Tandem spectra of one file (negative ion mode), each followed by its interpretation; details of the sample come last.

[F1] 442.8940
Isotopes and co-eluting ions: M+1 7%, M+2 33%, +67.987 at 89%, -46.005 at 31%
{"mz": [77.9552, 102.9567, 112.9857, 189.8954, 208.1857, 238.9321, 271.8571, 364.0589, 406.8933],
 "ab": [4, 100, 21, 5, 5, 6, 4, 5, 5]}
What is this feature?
Reads as inorganic or metal-containing ion. Observed at 280 s. Collision energy 30.

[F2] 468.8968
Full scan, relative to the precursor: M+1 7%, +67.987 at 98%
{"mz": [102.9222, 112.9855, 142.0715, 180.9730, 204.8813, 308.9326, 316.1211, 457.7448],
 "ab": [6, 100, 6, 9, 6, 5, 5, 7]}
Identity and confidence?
Reads as inorganic or metal-containing ion. Observed at 280 s. Collision energy 30.

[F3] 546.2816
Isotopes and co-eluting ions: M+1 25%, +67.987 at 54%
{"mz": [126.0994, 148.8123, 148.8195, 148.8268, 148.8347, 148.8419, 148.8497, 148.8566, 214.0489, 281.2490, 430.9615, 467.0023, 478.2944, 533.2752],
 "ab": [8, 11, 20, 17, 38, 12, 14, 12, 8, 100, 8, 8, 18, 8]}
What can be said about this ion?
The ion is C24H46NNaO9P-. Another ion of the same compound would help confirm this. Some main peaks are unassigned, so the spectrum may be mixed. Observed at 280 s. Collision energy 30.

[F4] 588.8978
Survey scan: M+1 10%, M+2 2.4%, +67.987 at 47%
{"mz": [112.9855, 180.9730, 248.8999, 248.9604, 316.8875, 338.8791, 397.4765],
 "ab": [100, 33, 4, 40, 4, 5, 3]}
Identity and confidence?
Reads as inorganic or metal-containing ion. Observed at 281 s. Collision energy 30.

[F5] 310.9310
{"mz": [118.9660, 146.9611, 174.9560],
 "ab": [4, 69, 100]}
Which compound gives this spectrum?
Reads as inorganic or metal-containing ion. The spectrum may be mixed. Observed at 281 s. Collision energy 30.

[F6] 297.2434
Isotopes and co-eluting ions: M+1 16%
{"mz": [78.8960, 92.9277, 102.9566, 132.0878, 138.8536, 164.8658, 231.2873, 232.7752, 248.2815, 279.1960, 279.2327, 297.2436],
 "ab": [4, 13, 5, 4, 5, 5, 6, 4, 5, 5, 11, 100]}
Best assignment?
Losses from the precursor: H2O to 279.2327. Ion formula probably C18H33O3-. Observed at 281 s. Collision energy 30.

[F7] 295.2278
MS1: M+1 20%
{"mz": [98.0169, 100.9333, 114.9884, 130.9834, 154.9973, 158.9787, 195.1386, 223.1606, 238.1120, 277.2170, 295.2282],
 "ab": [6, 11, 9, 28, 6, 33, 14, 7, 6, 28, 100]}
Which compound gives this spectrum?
Losses from the precursor: H2O to 277.2170. The ion is C18H31O3-. Observed at 281 s. Collision energy 30.

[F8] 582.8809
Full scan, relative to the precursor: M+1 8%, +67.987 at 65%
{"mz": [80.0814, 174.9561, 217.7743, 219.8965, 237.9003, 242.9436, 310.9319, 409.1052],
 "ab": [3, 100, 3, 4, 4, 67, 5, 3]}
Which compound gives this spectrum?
Reads as inorganic or metal-containing ion. Observed at 281 s. Collision energy 30.

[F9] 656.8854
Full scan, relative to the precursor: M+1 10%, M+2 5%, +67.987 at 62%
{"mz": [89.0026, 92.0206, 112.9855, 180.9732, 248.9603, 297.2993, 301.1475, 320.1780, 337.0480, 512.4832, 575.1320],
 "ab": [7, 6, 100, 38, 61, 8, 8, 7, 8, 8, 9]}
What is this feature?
Reads as inorganic or metal-containing ion. Observed at 281 s. Collision energy 30.

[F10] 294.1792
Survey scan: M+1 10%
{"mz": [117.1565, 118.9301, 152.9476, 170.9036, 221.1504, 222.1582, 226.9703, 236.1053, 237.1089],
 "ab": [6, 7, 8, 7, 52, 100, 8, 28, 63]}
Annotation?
The ion is C17H25O4-. The selected precursor is its M+1 isotope peak. Observed at 281 s. Collision energy 30.

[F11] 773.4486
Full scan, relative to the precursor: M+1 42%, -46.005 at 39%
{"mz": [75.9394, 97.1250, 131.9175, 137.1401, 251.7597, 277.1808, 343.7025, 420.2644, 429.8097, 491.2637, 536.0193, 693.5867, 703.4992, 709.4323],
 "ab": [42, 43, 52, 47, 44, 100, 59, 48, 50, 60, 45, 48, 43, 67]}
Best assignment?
Losses from the precursor: CH2O2 + H2O to 709.4323. Ion formula probably C43H65O12-. Another ion of the same compound would help confirm this. Some main peaks are unassigned, so the spectrum may be mixed. Observed at 282 s. Collision energy 30.

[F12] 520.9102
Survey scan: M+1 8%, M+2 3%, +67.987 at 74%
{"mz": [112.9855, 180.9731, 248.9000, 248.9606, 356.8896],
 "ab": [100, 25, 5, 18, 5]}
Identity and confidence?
Reads as inorganic or metal-containing ion. Observed at 282 s. Collision energy 30.

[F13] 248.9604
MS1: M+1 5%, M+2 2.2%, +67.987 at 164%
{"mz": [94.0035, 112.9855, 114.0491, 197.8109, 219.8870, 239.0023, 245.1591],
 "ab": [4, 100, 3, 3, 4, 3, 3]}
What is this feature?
Reads as inorganic or metal-containing ion. Observed at 282 s. Collision energy 30.

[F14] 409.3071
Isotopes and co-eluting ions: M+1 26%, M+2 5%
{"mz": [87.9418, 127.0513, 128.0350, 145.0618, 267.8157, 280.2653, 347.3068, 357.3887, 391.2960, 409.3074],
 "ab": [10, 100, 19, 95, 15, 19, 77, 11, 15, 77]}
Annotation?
Losses from the precursor: H2O to 391.2960, C5H7NO3 to 280.2653. Tentatively the lipid FA 18:1 amide of glutamine (C23H42N2O4, [M-H]-). Observed at 283 s. Collision energy 30.

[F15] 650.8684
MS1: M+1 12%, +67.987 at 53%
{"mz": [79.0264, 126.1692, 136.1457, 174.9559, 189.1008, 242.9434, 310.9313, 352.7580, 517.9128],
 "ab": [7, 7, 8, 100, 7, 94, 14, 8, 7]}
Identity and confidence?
Reads as inorganic or metal-containing ion. This scan alone may not settle the call. Observed at 283 s. Collision energy 30.

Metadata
Organism or sample type: Helicoverpa armigera
Instrument: Thermo Fusion Tribrid Orbitrap
Treatment: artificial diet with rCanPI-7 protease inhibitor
Time: late response (48 h)
Method: negative mode
Medium: artificial diet
Material: whole larvae
Sample metadata: sample source: Late
Project: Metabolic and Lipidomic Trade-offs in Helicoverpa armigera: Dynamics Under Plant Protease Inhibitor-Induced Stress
